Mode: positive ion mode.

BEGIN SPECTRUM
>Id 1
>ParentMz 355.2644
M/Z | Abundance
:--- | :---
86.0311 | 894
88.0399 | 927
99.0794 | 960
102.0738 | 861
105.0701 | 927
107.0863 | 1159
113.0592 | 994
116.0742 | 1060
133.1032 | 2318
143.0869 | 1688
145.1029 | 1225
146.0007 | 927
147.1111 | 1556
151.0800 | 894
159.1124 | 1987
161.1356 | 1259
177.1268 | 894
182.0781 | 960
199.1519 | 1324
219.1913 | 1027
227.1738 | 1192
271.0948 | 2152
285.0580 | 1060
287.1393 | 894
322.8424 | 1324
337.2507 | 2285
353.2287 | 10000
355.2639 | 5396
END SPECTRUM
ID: Best ion formula, uncertain: C24H35O2+. This scan alone may not settle the call. Some main peaks are unassigned, so the spectrum may be mixed. Elutes at 3.4 min.

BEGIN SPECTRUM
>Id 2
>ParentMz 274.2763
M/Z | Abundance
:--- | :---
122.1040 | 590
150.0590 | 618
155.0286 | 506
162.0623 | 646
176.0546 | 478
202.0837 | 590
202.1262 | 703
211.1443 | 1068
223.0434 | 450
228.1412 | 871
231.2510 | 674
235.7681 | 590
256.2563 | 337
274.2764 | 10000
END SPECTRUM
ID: Best ion formula, uncertain: C16H36NO2+. This scan alone may not settle the call. Elutes at 3.4 min.

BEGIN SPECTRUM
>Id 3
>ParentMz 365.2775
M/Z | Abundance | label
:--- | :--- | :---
83.0466 | 671 | C3H8NaO+
84.9576 | 671 | 
126.0553 | 1544 | C6H8NO2+
128.0607 | 772 | 
130.0614 | 1611 | 
131.0858 | 1040 | C10H11+
132.0894 | 671 | 
150.0935 | 1677 | 
151.0087 | 772 | 
153.0394 | 806 | 
188.1522 | 839 | 
189.1245 | 806 | 
205.9915 | 1174 | 
215.0524 | 973 | 
240.2332 | 2316 | C15H30NO+
244.1439 | 806 | 
262.2146 | 5132 | C15H29NNaO+
292.1315 | 939 | 
307.2745 | 1343 | 
309.0743 | 872 | 
317.1041 | 1141 | 
317.1868 | 1309 | 
340.1043 | 1241 | 
342.1826 | 705 | 
351.1863 | 705 | 
354.1278 | 739 | 
363.2124 | 739 | 
365.2776 | 10000 | C19H38N2NaO3+ (precursor)
END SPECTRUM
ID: Tentatively Lauramidopropyl betaine, CCCCCCCCCCCC(=O)NCCC[N+](C)(C)CC(=O)[O-] or a related isomer (C19H38N2O3, [M+Na]+). Estimated probability 0.56. Elutes at 3.5 min.
Ranked candidates for C19H38N2O3 [M+Na]+: 56% Lauramidopropyl betaine, CCCCCCCCCCCC(=O)NCCC[N+](C)(C)CC(=O)[O-] | 44% not listed

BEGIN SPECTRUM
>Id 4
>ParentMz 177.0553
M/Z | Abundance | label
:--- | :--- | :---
121.0274 | 1108 | C7H5O2+ loss of C3H4O
124.0337 | 1207 | 
134.9648 | 542 | 
149.0243 | 10000 | C8H5O3+ loss of C2H4
150.0237 | 739 | 
164.0150 | 419 | 
END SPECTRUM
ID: [M+H-H2O]+ of C10H10O4; best candidate, uncertain: Monoethyl phthalate, CCOC(=O)c1ccccc1C(=O)O. Estimated probability 0.61. Elutes at 3.5 min.
Ranked candidates for C10H10O4 [M+H-H2O]+: 61% Monoethyl phthalate, CCOC(=O)c1ccccc1C(=O)O | 39% not listed

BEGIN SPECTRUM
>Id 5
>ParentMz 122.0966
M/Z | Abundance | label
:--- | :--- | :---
79.0512 | 1187 | 
103.0542 | 494 | 
104.0539 | 309 | 
105.0696 | 10000 | C8H9+ loss of NH3
106.0750 | 1372 | 
106.9837 | 433 | 
116.9767 | 284 | 
122.0973 | 3264 | C8H12N+ (precursor)
END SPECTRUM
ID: Ion formula C8H12N+; adduct and structure open. Class: Benzene and substituted derivatives. This scan alone may not settle the call. Estimated probability 0.91. Elutes at 3.6 min.

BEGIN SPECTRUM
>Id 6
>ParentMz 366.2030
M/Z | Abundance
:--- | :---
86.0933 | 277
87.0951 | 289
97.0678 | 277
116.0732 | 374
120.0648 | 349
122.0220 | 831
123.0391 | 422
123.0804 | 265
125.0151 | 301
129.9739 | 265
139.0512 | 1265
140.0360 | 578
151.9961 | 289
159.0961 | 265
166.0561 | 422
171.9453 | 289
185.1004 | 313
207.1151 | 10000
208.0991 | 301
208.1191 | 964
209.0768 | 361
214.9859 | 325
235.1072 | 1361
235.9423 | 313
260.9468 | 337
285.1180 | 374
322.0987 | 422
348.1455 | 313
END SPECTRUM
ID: Ion C18H28N3O5+, likely [M+H]+ of C18H27N3O5; structure open. Elutes at 3.6 min.

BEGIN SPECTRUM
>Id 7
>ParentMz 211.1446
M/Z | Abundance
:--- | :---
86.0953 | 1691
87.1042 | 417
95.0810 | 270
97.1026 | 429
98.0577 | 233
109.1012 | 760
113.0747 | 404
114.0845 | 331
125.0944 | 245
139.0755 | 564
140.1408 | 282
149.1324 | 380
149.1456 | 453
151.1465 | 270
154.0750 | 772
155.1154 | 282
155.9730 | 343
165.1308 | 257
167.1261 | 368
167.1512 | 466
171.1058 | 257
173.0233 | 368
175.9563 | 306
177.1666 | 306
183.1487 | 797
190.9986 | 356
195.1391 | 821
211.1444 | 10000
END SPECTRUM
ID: Best ion formula, uncertain: C11H19N2O2+. Elutes at 3.7 min.

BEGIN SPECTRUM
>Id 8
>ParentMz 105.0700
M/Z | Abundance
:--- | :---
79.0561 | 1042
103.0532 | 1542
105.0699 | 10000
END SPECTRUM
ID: Ion formula C8H9+; adduct and structure open. Elutes at 3.7 min.

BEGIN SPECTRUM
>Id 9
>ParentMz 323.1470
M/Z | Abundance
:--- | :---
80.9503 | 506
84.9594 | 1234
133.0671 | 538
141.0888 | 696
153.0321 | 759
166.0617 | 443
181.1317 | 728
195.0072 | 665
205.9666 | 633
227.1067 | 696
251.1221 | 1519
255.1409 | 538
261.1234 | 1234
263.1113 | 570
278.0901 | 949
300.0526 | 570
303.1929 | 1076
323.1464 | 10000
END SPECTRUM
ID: Best ion formula, uncertain: C15H24NaO6+. Another ion of the same compound would help confirm this. Elutes at 3.7 min.

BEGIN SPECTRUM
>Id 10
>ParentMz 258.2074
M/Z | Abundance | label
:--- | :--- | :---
83.0845 | 812 | C6H11+
84.0762 | 449 | 
86.0964 | 10000 | C5H12N+
87.0982 | 1068 | 
109.1023 | 406 | C8H13+
123.0195 | 427 | 
127.0787 | 385 | 
127.1096 | 385 | 
131.0833 | 470 | 
132.1025 | 7266 | C6H14NO2+
136.0611 | 662 | 
137.1279 | 961 | 
141.0908 | 427 | C8H13O2+
142.0919 | 598 | 
156.9564 | 534 | 
169.0158 | 427 | 
171.1315 | 513 | 
199.1476 | 598 | 
205.1079 | 406 | 
212.1701 | 577 | 
216.1220 | 555 | 
223.9394 | 577 | 
225.1362 | 449 | 
226.1104 | 513 | 
233.1437 | 598 | 
237.9396 | 534 | 
249.1039 | 513 | 
251.1189 | 513 | 
END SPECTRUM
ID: Ion C14H28NO3+, likely [M+H]+ of C14H27NO3; structure open. Class: Carboxylic acids and derivatives. This scan alone may not settle the call. Estimated probability 0.91. Elutes at 3.7 min.
Ranked candidates for C14H27NO3 [M+H]+: 19% Leu-C8:0, CCCCCCCC(=O)NC(CC(C)C)C(=O)O | 3% 2-(3,5-dimethylhexanoylamino)hexanoic acid, CCCCC(NC(=O)CC(C)CC(C)C)C(=O)O | 78% not listed

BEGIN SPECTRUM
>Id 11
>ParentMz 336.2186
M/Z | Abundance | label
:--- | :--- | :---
84.0436 | 446 | C4H6NO+
85.1019 | 1151 | C6H13+
121.0139 | 704 | 
123.0560 | 681 | 
136.0741 | 8354 | 
137.0893 | 1033 | 
145.0970 | 469 | 
147.0385 | 516 | 
155.1434 | 610 | C10H19O+
165.0569 | 2277 | C12H7N+•
179.1485 | 634 | 
182.0816 | 10000 | C9H12NO3+
183.0771 | 1221 | 
195.1094 | 657 | 
213.1423 | 822 | 
213.9864 | 587 | 
220.0470 | 493 | 
225.0488 | 446 | 
233.0651 | 728 | 
235.0926 | 587 | 
254.0573 | 751 | 
273.0071 | 540 | 
282.1981 | 469 | 
293.0568 | 751 | 
313.1061 | 1244 | 
318.2180 | 493 | 
320.2308 | 657 | 
331.1242 | 446 | 
END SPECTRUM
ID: [M+H]+ of C19H29NO4; probably C10:0 N-Acyl Tyrosine, CCCCCCCCCC(=O)NC(Cc1ccc(O)cc1)C(=O)O or a near isomer. Class: Carboxylic acids and derivatives. Estimated probability 0.74. Elutes at 3.8 min.
Ranked candidates for C19H29NO4 [M+H]+: 45% C10:0 N-Acyl Tyrosine, CCCCCCCCCC(=O)NC(Cc1ccc(O)cc1)C(=O)O | 55% not listed

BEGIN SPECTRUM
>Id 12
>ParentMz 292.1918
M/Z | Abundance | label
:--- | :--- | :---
80.9484 | 333 | 
84.0878 | 375 | 
103.0545 | 320 | 
107.0845 | 361 | 
109.1029 | 292 | 
120.0827 | 7778 | 
121.0784 | 278 | 
127.1110 | 2069 | C8H15O+
131.0322 | 292 | 
142.9801 | 333 | 
149.0669 | 472 | 
149.0900 | 472 | 
163.0287 | 292 | 
166.0873 | 10000 | C9H12NO2+
167.0894 | 1459 | 
175.1283 | 458 | 
187.0300 | 278 | 
188.0903 | 292 | 
206.0148 | 250 | 
247.0772 | 431 | 
247.1837 | 292 | 
249.0892 | 347 | 
261.1355 | 361 | 
264.1385 | 403 | 
273.0692 | 333 | 
277.2185 | 361 | 
277.2402 | 472 | 
287.8410 | 361 | 
END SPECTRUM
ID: Ion C17H26NO3+, likely [M+H]+ of C17H25NO3; structure open. This scan alone may not settle the call. Estimated probability 0.92. Elutes at 3.8 min.
Ranked candidates for C17H25NO3 [M+H]+: 17% Phe-C8:0, CCCCCCCC(=O)NC(Cc1ccccc1)C(=O)O | 83% not listed

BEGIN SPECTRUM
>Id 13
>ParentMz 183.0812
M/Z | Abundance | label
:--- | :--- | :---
83.0763 | 817 | 
91.9389 | 601 | 
99.0561 | 505 | 
101.9523 | 841 | 
105.0044 | 433 | 
105.0338 | 10000 | C7H5O+ benzoyl
106.0381 | 2163 | 
106.9443 | 553 | 
114.9525 | 409 | 
128.9390 | 288 | 
128.9880 | 625 | 
131.0783 | 553 | 
138.0627 | 1899 | 
146.9985 | 1443 | 
155.1154 | 481 | 
159.9692 | 625 | 
160.0521 | 1178 | 
168.0541 | 529 | 
183.0814 | 7500 | C13H11O+ (precursor)
END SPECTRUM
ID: [M+H]+ of C13H10O, probably Benzophenone, O=C(c1ccccc1)c1ccccc1. Class: Benzene and substituted derivatives. This scan alone may not settle the call. Estimated probability 0.86. Elutes at 3.8 min.
Ranked candidates for C13H10O [M+H]+: 86% Benzophenone, O=C(c1ccccc1)c1ccccc1 | 14% not listed

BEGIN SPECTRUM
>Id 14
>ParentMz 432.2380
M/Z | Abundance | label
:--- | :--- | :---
83.0556 | 595 | 
103.0382 | 952 | C4H7O3+
107.0865 | 2620 | C8H11+
117.0538 | 857 | C5H9O3+
119.0865 | 10000 | C9H11+
129.0538 | 1024 | C6H9O3+
131.0493 | 809 | C9H7O+
135.0807 | 6880 | C9H11O+
147.0661 | 524 | C6H11O4+
162.0856 | 571 | 
164.0505 | 667 | 
180.0786 | 643 | 
187.1144 | 524 | 
217.1226 | 524 | C14H17O2+
224.9761 | 690 | 
233.0754 | 762 | 
237.0466 | 571 | 
257.0933 | 714 | 
281.1384 | 1548 | C15H21O5+
291.0975 | 833 | 
299.9809 | 643 | 
336.0129 | 786 | 
340.0371 | 667 | 
371.1385 | 714 | 
375.9769 | 571 | 
415.2173 | 905 | 
416.2125 | 643 | 
424.1334 | 738 | 
END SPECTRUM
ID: Ion formula C24H34NO6+; adduct and structure open. This scan alone may not settle the call. Estimated probability 0.97. Elutes at 4.0 min.

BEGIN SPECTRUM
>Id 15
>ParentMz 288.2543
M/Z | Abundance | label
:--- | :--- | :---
83.0843 | 379 | 
85.1044 | 469 | 
88.0759 | 4836 | C4H10NO+
95.0480 | 469 | 
96.0888 | 596 | 
106.0856 | 10000 | C4H12NO2+
107.0892 | 451 | 
110.9735 | 307 | 
116.0695 | 451 | C5H10NO2+
147.1131 | 433 | 
165.1603 | 307 | 
171.0352 | 307 | 
212.0638 | 343 | 
218.0111 | 686 | 
220.0980 | 578 | 
227.2030 | 4116 | 
228.2034 | 704 | 
234.0107 | 307 | 
242.2202 | 289 | 
251.1867 | 397 | 
254.0909 | 523 | 
258.8745 | 361 | 
260.2302 | 397 | 
263.0582 | 560 | 
269.1466 | 469 | 
270.2473 | 1498 | 
271.2519 | 397 | 
288.2546 | 6299 | C16H34NO3+ (precursor)
END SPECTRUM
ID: Tentatively Lauryl diethanolamide, CCCCCCCCCCCC(=O)N(CCO)CCO or a related isomer (C16H33NO3, [M+H]+). This scan alone may not settle the call. Estimated probability 0.54. Elutes at 4.0 min.
Ranked candidates for C16H33NO3 [M+H]+: 54% Lauryl diethanolamide, CCCCCCCCCCCC(=O)N(CCO)CCO | 46% not listed

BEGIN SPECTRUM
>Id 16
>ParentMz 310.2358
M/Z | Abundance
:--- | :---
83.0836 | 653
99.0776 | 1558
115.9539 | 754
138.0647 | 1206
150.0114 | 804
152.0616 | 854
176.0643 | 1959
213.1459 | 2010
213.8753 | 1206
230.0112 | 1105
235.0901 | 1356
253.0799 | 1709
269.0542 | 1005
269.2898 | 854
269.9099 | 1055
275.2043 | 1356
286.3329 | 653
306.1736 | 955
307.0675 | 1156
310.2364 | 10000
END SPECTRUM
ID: Ion formula C16H33NNaO3+; adduct and structure open. Another ion of the same compound would help confirm this. Elutes at 4.0 min.

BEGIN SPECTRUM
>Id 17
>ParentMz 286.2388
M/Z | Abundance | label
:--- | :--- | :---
79.0526 | 723 | 
85.1002 | 673 | C6H13+
86.0954 | 5835 | C5H12N+
87.0696 | 524 | 
95.0838 | 748 | 
98.0631 | 598 | 
106.0852 | 1346 | C4H12NO2+
124.0067 | 573 | 
127.1139 | 499 | 
130.1082 | 623 | 
132.1033 | 10000 | C6H14NO2+
133.1071 | 2593 | 
134.0436 | 648 | 
138.0195 | 573 | 
143.0509 | 474 | 
149.0114 | 499 | 
155.1429 | 1372 | C10H19O+
155.9796 | 524 | 
164.9174 | 524 | 
166.0233 | 549 | 
166.9728 | 748 | 
199.0613 | 499 | 
225.0465 | 524 | 
241.2255 | 499 | 
242.0913 | 573 | 
244.1347 | 598 | 
245.0834 | 524 | 
259.0502 | 623 | 
END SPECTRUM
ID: Ion C16H32NO3+, likely [M+H]+ of C16H31NO3; structure open. This scan alone may not settle the call. Estimated probability 0.74. Elutes at 4.4 min.

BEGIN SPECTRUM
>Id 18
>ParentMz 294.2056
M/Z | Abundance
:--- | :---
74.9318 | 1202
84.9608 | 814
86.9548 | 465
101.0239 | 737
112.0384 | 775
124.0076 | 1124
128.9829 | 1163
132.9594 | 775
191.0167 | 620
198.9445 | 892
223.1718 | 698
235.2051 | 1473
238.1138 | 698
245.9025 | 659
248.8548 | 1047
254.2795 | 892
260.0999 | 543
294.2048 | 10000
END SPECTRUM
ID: Best ion formula, uncertain: C15H29NNaO3+. Another ion of the same compound would help confirm this. Elutes at 4.5 min.

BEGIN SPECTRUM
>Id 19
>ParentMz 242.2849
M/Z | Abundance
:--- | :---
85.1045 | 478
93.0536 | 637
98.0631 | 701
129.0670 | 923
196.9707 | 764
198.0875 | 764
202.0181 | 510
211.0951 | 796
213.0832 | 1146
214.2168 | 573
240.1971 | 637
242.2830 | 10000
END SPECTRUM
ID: Best ion formula, uncertain: C16H36N+. Elutes at 4.5 min.

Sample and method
Source given for the study: Homo sapiens
Instrument: maXis
Study design: Culture supernatant extracts of human microbiome project bacterial isolates were profiled by LC-MS. Isolates were grown aerobically or anaerobically in different media (BHI, RCM, TSB), with blanks and QC included.
Sample metadata: extract: SPE, 100% methanol elution; medium: brain heart infusion broth; material: culture supernatant; setting: anaerobic; strain: Enterococcus faecium TX0133a04; method: C18 reverse phase, positive ESI, maXis Impact HD
Dataset: HMP cultures full set
Tags: bacteria, cultures, gut
